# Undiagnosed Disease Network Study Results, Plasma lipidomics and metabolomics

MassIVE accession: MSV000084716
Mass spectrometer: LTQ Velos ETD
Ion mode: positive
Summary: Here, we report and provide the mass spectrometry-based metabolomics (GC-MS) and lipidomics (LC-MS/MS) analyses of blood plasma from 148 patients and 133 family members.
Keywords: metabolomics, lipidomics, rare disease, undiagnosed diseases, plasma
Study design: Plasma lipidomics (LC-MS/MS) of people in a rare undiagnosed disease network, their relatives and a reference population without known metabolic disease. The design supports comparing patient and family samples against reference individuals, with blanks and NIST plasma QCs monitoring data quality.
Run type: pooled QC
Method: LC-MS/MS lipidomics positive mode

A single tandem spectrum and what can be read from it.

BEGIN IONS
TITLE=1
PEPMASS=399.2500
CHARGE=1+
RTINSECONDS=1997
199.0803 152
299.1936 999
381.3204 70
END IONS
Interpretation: The ion is C18H40O7P+. This scan alone may not settle the call. Some main peaks are unassigned, so the spectrum may be mixed.
